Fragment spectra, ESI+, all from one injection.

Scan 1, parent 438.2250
121.065 / 12 "C8H9O+"
149.060 / 3 "C9H9O2+"
210.037 / 4 "C7H9NNaO5+"
255.065 / 4 "C15H11O4+"
272.092 / 3 "C15H14NO4+"
273.076 / 16 "C15H13O5+"
327.086 / 1
394.199 / 23 "C22H29NNaO4+ loss of C2H4O"
395.202 / 3
402.135 / 4
403.119 / 1
420.149 / 2
421.129 / 2
438.225 / 100 "C24H33NNaO5+ (precursor)"
Result: Ion C24H33NNaO5+, likely [M+Na]+ of C24H33NO5; structure open. A better scan would help confirm this. Confidence 0.87. Observed at 302 s.

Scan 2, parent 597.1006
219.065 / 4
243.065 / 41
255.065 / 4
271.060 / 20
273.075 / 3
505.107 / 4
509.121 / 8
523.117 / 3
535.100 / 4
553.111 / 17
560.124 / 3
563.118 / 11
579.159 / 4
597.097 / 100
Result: Losses from the precursor: CO2 to 553.111. Tentative formulas, best first: C30H22NaO12+ (74% of fragment height). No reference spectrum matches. Observed at 303 s.

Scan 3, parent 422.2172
74.060 / 30 "C3H8NO+"
102.055 / 21 "C4H8NO2+"
120.066 / 100 "C4H10NO3+"
121.065 / 36 "C8H9O+"
149.060 / 12 "C9H9O2+"
173.096 / 13 "C12H13O+"
243.138 / 16 "C16H19O2+"
261.149 / 21 "C16H21O3+"
273.076 / 26
274.079 / 18
310.072 / 11
386.196 / 11 "C22H28NO5+ loss of 2 H2O"
404.114 / 21
404.204 / 14
Result: Tentative composition C22H32NO7+. A better scan would help confirm this. Confidence 0.80. Observed at 302 s.

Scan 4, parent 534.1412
151.039 / 9 "C8H7O3+"
221.045 / 23 "C11H9O5+"
245.045 / 28 "C13H9O5+"
280.097 / 44 "C17H14NO3+"
282.076 / 30 "C16H12NO4+"
299.055 / 35 "C16H11O6+"
300.058 / 16
306.076 / 19 "C18H12NO4+"
324.087 / 100 "C18H14NO5+"
325.090 / 10
368.076 / 18 "C19H14NO7+"
392.076 / 10 "C21H14NO7+"
516.130 / 38 "C28H22NO9+ loss of H2O"
534.141 / 56 "C28H24NO10+ (precursor)"
Result: Ion C28H24NO10+, likely [M+H]+ of C28H23NO10; structure open. Confidence 0.81. Observed at 296 s.

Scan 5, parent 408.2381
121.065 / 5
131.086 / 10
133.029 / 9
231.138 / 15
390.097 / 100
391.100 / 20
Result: Tentative composition C22H34NO6+. Much of the strong signal is not assigned to this ion. Observed at 300 s.

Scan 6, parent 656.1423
213.055 / 36 "C13H9O3+"
243.065 / 11 "C14H11O4+"
247.042 / 18 "C13H11O3S+"
259.060 / 19 "C14H11O5+"
269.044 / 100 "C15H9O5+"
270.048 / 9
275.037 / 22 "C14H11O4S+"
287.055 / 44 "C15H11O6+"
301.070 / 10 "C16H13O6+"
303.032 / 35 "C15H11O5S+"
305.066 / 80 "C15H13O7+"
319.081 / 18 "C16H15O7+"
603.095 / 15 "C31H23O11S+ loss of 2 H2O + NH3"
621.105 / 15 "C31H25O12S+ loss of H2O + NH3"
Result: Ion C31H30NO13S+, likely [M+NH4]+ of C31H26O13S; structure open. Confidence 0.76. Observed at 302 s.

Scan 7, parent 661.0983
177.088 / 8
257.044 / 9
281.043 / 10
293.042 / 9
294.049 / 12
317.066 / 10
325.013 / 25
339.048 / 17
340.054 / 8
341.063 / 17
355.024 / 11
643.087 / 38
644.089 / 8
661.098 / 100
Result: Losses from the precursor: H2O to 643.087. No confident formula. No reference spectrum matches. Observed at 303 s.

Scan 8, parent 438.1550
121.065 / 27 "C8H9O+"
146.060 / 25 "C9H8NO+"
147.068 / 10 "C9H9NO+•"
257.081 / 11 "C15H13O4+"
270.076 / 9 "C15H12NO4+"
272.092 / 27 "C15H14NO4+"
288.087 / 17 "C15H14NO5+"
308.092 / 9 "C18H14NO4+"
374.139 / 13 "C23H20NO4+ loss of CH2O2 + H2O"
394.199 / 22
402.134 / 100 "C24H20NO5+ loss of 2 H2O"
403.137 / 17
420.147 / 52
421.151 / 9
Result: Tentative composition C24H24NO7+. Confidence 0.82. Observed at 299 s.

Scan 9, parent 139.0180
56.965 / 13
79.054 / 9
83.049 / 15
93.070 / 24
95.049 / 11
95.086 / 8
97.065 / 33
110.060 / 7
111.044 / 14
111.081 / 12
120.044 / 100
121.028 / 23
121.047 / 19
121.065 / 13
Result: Likely calcium adduct ion: CaC4H7N2O+. A better scan would help confirm this. Confidence 0.77. Observed at 304 s.

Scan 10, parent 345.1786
178.084 / 52 "C8H13NNaO2+"
179.088 / 3
328.064 / 23
345.177 / 100 "C17H26N2NaO4+ (precursor)"
Result: Tentative composition C17H26N2NaO4+. This ion alone may not settle the call. Confidence 0.81. Observed at 297 s.

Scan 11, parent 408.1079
162.055 / 52 "C9H8NO2+"
271.060 / 19 "C15H11O5+"
324.087 / 24 "C18H14NO5+ loss of C4H4O2"
330.076 / 26 "C20H12NO4+ loss of C2H6O3"
331.083 / 53 "C20H13NO4+•"
344.092 / 39 "C21H14NO4+ loss of CH2O2 + H2O"
345.098 / 19
346.107 / 78 "C21H16NO4+ loss of CH2O3"
362.102 / 19 "C21H16NO5+ loss of CH2O2"
363.109 / 20 "C21H17NO5+•"
372.087 / 44 "C22H14NO5+ loss of 2 H2O"
390.097 / 100 "C22H16NO6+ loss of H2O"
391.095 / 36
408.107 / 71 "C22H18NO7+ (precursor)"
Result: Ion C22H18NO7+, likely [M+H]+ of C22H17NO7; structure open. Confidence 0.88. Observed at 296 s.

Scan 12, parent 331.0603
288.087 / 4
303.065 / 37 "C19H11O4+ loss of CO"
304.069 / 4
331.060 / 100 "C20H11O5+ (precursor)"
Result: Tentative composition C20H11O5+. Confidence 0.78. Observed at 300 s.
Chance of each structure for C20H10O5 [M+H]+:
- O=C1C(O)=c2c(c3ccc(=O)c4c(O)ccc2c4-3)-c2cccc(O)c21 (0.25)
- other (0.75)

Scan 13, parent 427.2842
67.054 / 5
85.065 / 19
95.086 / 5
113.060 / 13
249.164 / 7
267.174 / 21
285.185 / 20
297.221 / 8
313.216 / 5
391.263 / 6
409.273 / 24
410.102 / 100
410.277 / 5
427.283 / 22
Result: Ion formula C27H39O4+; adduct and structure open. Observed at 306 s.

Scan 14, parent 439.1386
81.070 / 4 "C6H9+"
121.065 / 45 "C8H9O+"
149.060 / 19 "C9H9O2+"
210.037 / 14
227.070 / 5 "C14H11O3+"
245.081 / 5 "C14H13O4+"
255.065 / 22 "C15H11O4+"
273.076 / 100 "C15H13O5+"
274.079 / 10
283.060 / 7 "C16H11O5+"
394.198 / 60
395.202 / 20
403.117 / 11 "C24H19O6+ loss of 2 H2O"
421.129 / 15 "C24H21O7+ loss of H2O"
Result: Ion C24H23O8+, likely [M+H]+ of C24H22O8; structure open. Confidence 0.81. Observed at 305 s.

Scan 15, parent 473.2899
123.117 / 15 "C9H15+"
203.011 / 17
203.107 / 18 "C13H15O2+"
243.065 / 33 "C14H11O4+"
270.053 / 14
271.060 / 36
272.068 / 100 "C15H12O5+•"
273.073 / 16
311.092 / 14
314.048 / 13
329.211 / 15 "C21H29O3+"
376.050 / 16
409.086 / 15
427.095 / 14
Result: Tentative composition C28H41O6+. Confidence 0.87. Observed at 297 s.

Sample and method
Source: Alternaria
Mass spectrometer: Q Exactive
Run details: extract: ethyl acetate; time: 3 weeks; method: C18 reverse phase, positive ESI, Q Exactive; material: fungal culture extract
Data set: Chemical and Genetic Fungal Diversity
MassIVE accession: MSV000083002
